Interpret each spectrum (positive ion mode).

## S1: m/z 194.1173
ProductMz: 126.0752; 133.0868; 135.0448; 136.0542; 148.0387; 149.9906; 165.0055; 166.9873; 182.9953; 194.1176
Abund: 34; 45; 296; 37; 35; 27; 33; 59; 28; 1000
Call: Best ion formula, uncertain: C11H16NO2+. Confidence 0.79. tR 0.3 min.
Peaks: m/z 194.1176 C11H16NO2+ (precursor); m/z 135.0448 C8H7O2+ loss of C3H9N

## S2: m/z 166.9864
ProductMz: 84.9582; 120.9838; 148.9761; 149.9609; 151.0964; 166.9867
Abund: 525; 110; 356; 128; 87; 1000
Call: Likely inorganic or metal-containing ion. Confidence 0.80. tR 0.7 min.

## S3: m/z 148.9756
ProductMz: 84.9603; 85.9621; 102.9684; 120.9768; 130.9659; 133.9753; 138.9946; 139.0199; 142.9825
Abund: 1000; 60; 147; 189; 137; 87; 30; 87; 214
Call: Likely inorganic or metal-containing ion. Confidence 0.80. tR 0.9 min.

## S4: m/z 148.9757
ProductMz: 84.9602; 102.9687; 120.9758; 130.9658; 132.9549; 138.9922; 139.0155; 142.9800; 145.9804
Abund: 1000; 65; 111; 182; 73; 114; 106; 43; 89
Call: Likely inorganic or metal-containing ion. Confidence 0.80. tR 1.0 min.

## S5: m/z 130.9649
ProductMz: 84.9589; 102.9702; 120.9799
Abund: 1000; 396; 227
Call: Likely inorganic or metal-containing ion. Confidence 0.80. tR 1.0 min.

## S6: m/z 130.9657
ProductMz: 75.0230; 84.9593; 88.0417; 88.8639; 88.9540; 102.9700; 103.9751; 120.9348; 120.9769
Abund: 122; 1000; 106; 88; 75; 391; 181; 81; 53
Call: Likely inorganic or metal-containing ion. Confidence 0.80. tR 1.1 min.

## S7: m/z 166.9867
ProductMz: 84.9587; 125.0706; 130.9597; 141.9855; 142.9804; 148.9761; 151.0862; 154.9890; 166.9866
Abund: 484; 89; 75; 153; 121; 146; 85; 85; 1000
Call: Likely inorganic or metal-containing ion. A better scan would help confirm this. Confidence 0.71. tR 1.1 min.

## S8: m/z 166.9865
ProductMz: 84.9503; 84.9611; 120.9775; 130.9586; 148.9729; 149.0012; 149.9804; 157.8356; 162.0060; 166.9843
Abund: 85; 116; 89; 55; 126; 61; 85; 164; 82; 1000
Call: Likely inorganic or metal-containing ion. A better scan would help confirm this. Confidence 0.74. tR 1.3 min.

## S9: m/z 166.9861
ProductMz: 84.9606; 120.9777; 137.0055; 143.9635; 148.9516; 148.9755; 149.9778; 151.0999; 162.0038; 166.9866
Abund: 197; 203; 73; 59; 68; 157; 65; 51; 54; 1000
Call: Likely inorganic or metal-containing ion. A better scan would help confirm this. Confidence 0.55. tR 1.4 min.

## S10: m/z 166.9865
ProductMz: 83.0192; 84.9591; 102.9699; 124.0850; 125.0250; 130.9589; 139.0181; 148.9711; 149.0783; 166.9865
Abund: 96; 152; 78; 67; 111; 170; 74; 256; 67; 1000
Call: Likely inorganic or metal-containing ion. A better scan would help confirm this. Confidence 0.76. tR 1.4 min.

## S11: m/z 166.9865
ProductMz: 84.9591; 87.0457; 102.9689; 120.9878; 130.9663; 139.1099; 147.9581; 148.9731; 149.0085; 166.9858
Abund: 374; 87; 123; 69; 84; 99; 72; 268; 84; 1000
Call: Likely inorganic or metal-containing ion. Confidence 0.80. tR 1.5 min.

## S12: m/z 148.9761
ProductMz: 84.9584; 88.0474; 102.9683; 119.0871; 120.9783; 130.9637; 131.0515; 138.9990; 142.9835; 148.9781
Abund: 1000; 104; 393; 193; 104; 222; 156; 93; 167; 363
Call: Likely inorganic or metal-containing ion. Confidence 0.80. tR 1.5 min.

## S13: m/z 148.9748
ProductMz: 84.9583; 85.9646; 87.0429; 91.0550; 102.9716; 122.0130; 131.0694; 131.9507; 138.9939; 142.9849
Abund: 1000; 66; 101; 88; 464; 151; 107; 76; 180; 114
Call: Likely inorganic or metal-containing ion. Confidence 0.80. tR 1.5 min.

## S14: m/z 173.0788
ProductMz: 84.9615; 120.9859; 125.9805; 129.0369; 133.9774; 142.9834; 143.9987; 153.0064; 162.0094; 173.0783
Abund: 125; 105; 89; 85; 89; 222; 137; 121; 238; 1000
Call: Likely inorganic or metal-containing ion. A better scan would help confirm this. Confidence 0.75. tR 1.5 min.

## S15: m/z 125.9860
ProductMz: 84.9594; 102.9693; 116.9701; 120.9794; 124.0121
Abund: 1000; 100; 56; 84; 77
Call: Likely calcium adduct ion: CaC3H4NO2+. Confidence 0.89. tR 1.6 min.

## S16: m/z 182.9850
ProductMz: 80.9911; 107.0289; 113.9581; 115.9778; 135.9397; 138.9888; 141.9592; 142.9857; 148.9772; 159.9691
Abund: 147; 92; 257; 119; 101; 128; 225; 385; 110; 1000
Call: Likely inorganic or metal-containing ion. A better scan would help confirm this. Confidence 0.77. tR 1.6 min.

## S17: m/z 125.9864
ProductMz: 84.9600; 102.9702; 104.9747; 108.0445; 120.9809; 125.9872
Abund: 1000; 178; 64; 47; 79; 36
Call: Likely calcium adduct ion: CaC3H4NO2+. Confidence 0.65. tR 1.6 min.

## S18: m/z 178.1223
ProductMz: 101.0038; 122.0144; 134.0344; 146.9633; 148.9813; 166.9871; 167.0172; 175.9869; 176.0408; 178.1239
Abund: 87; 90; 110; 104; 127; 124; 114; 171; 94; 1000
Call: Best ion formula, uncertain: C11H16NO+. A better scan would help confirm this. tR 1.6 min.

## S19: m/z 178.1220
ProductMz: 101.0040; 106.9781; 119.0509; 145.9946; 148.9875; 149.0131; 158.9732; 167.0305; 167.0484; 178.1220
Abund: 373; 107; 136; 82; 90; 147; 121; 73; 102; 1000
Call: Composition C11H16NO+; not identified further. A better scan would help confirm this. tR 1.7 min.

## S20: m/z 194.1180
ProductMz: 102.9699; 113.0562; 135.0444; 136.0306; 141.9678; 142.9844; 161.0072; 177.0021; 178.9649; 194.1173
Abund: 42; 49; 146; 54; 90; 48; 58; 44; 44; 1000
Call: Composition C11H16NO2+; not identified further. A better scan would help confirm this. tR 1.7 min.

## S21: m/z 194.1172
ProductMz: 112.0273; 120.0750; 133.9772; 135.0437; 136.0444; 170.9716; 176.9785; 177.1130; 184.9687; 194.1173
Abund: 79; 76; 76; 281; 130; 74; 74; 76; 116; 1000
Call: Best ion formula, uncertain: C11H16NO2+. tR 1.7 min.

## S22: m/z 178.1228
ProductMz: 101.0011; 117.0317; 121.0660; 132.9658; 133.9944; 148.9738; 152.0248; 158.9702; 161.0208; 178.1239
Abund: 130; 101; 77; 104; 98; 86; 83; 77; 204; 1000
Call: Composition C11H16NO+; not identified further. A better scan would help confirm this. tR 1.7 min.

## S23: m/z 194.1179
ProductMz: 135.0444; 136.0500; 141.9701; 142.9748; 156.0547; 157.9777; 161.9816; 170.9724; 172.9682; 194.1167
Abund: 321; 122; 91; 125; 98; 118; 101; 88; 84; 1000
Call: Best ion formula, uncertain: C11H16NO2+. tR 1.9 min.

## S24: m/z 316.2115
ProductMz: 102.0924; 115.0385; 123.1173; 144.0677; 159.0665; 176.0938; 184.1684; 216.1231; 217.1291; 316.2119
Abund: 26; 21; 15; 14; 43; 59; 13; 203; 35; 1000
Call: [M+H]+ of C16H29NO5; best candidate, uncertain: COC(=O)CCC(=O)OCCN1C(C)(C)CC(O)CC1(C)C. Confidence 0.62. tR 2.0 min.
Peaks: m/z 316.2119 C16H30NO5+ (precursor); m/z 216.1231 C10H18NO4+; m/z 184.1684 C11H22NO+; m/z 123.1173 C9H15+; m/z 115.0385 C5H7O3+; m/z 102.0924 C5H12NO+
Chance of each structure for C16H29NO5 [M+H]+: 62% COC(=O)CCC(=O)OCCN1C(C)(C)CC(O)CC1(C)C; 6% C=C(CC(=O)OC)OOCCN1C(C)(C)CC(O)CC1(C)C; 3% COC(=O)CCC(=O)OCCN1C(C)(C)CCC(O)C1(C)C; 29% something else

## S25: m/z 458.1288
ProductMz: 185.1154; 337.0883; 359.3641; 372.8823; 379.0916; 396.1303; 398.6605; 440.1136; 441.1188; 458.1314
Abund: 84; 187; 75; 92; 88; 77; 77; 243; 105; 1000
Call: Unknown. tR 2.0 min.

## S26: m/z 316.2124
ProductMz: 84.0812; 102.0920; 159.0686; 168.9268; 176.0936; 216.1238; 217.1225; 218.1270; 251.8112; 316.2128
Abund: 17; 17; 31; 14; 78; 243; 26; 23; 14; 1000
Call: [M+H]+ of C16H29NO5; best candidate, uncertain: COC(=O)CCC(=O)OCCN1C(C)(C)CC(O)CC1(C)C. A better scan would help confirm this. Confidence 0.54. tR 2.0 min.
Peaks: m/z 316.2128 C16H30NO5+ (precursor); m/z 217.1225 C14H17O2+ loss of C2H13NO3; m/z 216.1238 C10H18NO4+; m/z 102.0920 C5H12NO+; m/z 84.0812 C5H10N+
Chance of each structure for C16H29NO5 [M+H]+: 54% COC(=O)CCC(=O)OCCN1C(C)(C)CC(O)CC1(C)C; 5% C=C(CC(=O)OC)OOCCN1C(C)(C)CC(O)CC1(C)C; 41% something else

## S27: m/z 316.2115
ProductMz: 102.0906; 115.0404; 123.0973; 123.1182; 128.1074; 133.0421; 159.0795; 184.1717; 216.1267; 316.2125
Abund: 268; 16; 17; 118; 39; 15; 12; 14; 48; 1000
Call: [M+H]+ of C16H29NO5; best candidate, uncertain: COC(=O)CCC(=O)OCCN1C(C)(C)CC(O)CC1(C)C. Confidence 0.53. tR 2.0 min.
Peaks: m/z 316.2125 C16H30NO5+ (precursor); m/z 159.0795 C11H11O+; m/z 128.1074 C7H14NO+; m/z 102.0906 C5H12NO+
Chance of each structure for C16H29NO5 [M+H]+: 53% COC(=O)CCC(=O)OCCN1C(C)(C)CC(O)CC1(C)C; 47% something else

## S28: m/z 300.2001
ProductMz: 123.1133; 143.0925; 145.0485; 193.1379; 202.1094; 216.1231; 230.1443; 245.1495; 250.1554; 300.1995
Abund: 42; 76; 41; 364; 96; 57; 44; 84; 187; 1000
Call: No annotation. tR 2.0 min.

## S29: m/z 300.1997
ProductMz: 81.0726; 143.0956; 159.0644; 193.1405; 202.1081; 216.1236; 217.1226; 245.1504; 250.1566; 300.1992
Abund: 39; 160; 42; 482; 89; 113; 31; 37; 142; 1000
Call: Best ion formula, uncertain: C12H30NO7+. This spectrum alone may not be enough to confirm it. tR 2.1 min.

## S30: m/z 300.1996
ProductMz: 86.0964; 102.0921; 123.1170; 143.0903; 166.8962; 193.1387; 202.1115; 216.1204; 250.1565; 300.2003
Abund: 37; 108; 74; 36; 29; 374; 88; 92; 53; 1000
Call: Fragments with one fitting formula: 123.1170 C9H15+, 102.0921 C5H12NO+, 86.0964 C5H12N+. tR 2.1 min.

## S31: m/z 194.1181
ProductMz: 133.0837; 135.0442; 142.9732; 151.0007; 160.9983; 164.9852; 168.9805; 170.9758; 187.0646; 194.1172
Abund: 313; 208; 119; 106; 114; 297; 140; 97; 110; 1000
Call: Best ion formula, uncertain: C11H16NO2+. A better scan would help confirm this. tR 2.2 min.

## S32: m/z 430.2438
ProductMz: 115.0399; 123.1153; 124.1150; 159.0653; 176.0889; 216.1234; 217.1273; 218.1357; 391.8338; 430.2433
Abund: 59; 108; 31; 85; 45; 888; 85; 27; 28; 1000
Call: [M+H]+ of C21H35NO8; best candidate, uncertain: COC(=O)CCC(=O)OCCN1C(C)(C)CC(OC(=O)CCC(=O)OC)CC1(C)C. Likely class: Carboxylic acids and derivatives. A better scan would help confirm this. Confidence 0.61. tR 2.3 min.
Peaks: m/z 430.2433 C21H36NO8+ (precursor); m/z 216.1234 C10H18NO4+; m/z 159.0653 C7H11O4+; m/z 123.1153 C9H15+; m/z 115.0399 C5H7O3+
Chance of each structure for C21H35NO8 [M+H]+: 61% COC(=O)CCC(=O)OCCN1C(C)(C)CC(OC(=O)CCC(=O)OC)CC1(C)C; 39% something else

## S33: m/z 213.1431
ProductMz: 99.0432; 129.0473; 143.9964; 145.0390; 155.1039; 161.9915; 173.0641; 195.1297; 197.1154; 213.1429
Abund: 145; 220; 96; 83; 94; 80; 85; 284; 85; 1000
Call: Unassigned. tR 2.5 min.

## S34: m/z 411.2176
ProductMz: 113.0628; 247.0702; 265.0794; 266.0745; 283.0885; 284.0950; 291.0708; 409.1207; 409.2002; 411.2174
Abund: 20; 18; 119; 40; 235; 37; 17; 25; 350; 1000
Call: Tentative formulas, best first: C25H32ClN2O+ (score 0.09, explains 55%). tR 2.6 min.

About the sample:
Mass spectrometer: maXis
Run type: blank
Data set: CalTech murine model autism study
Tags: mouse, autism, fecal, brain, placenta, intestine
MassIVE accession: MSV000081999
